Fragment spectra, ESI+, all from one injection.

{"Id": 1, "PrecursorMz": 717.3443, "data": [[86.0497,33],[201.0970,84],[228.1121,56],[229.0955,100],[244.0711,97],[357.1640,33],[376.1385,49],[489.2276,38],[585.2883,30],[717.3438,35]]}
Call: No confident formula. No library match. It comes off at 2.1 min.

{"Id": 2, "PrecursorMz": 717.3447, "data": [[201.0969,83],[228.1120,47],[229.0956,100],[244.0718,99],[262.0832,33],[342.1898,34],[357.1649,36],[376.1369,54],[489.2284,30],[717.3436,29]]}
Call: No confident formula. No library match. It comes off at 2.1 min.

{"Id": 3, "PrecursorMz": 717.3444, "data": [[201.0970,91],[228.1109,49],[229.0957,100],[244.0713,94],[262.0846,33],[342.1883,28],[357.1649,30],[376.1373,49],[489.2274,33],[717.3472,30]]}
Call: No confident formula. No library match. It comes off at 2.2 min.

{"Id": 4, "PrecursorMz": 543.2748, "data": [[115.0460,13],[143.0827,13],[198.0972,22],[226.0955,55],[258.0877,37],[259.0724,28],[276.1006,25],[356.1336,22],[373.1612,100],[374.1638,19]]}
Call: Candidate ion formulas, none certain: C26H43N2O8S+, score 0.08. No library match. It comes off at 2.4 min.

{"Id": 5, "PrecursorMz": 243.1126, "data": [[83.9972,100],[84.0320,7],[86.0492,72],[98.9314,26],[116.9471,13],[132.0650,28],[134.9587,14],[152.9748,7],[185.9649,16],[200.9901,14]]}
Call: No confident formula. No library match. It comes off at 2.5 min.

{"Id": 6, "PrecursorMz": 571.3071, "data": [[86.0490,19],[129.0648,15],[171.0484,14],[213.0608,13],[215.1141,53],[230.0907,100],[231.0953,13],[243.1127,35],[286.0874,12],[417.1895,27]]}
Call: No confident formula. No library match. It comes off at 2.6 min.

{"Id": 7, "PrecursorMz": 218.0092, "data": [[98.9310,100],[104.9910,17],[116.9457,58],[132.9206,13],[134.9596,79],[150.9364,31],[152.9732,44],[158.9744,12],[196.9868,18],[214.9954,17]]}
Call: Likely inorganic or metal-containing ion. It comes off at 3.1 min.

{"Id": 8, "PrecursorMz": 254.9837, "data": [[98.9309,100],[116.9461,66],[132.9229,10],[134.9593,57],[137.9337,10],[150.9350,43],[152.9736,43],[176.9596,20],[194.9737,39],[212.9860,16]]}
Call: Likely inorganic or metal-containing ion. It comes off at 3.3 min.

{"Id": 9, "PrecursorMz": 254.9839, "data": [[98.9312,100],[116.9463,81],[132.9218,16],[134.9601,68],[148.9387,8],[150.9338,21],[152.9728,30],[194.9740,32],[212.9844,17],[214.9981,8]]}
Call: Likely inorganic or metal-containing ion. It comes off at 3.3 min.

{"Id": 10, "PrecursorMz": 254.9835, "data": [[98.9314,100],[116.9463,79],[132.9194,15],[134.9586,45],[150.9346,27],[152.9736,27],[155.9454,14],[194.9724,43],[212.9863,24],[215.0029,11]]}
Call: Likely inorganic or metal-containing ion. It comes off at 3.5 min.

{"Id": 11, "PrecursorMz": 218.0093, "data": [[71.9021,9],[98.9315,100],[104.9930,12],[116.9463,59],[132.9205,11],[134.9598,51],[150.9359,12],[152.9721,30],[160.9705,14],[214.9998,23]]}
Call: Likely inorganic or metal-containing ion. It comes off at 3.5 min.

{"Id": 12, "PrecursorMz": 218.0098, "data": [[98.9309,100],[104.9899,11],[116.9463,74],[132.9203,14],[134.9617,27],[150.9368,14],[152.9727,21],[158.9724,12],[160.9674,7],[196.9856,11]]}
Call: Likely inorganic or metal-containing ion. It comes off at 3.5 min.

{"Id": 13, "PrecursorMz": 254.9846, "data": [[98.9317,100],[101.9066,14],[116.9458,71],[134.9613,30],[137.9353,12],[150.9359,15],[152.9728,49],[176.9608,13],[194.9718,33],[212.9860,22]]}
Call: Likely inorganic or metal-containing ion. It comes off at 3.5 min.

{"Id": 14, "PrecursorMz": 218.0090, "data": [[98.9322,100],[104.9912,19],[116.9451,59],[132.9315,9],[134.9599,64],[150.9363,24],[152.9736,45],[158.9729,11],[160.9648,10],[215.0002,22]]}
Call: Likely inorganic or metal-containing ion. It comes off at 3.5 min.

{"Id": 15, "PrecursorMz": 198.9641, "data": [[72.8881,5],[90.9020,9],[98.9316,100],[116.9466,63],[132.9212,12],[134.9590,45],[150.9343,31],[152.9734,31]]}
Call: Likely inorganic or metal-containing ion. It comes off at 3.7 min.

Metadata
Organism or sample type: Paenibacillus peoriae
Acquired on: impact HD
Medium: DSMZ medium 830
Extract: water
Setting: growth temperature 28 C
Strain: DSM 8320
Study: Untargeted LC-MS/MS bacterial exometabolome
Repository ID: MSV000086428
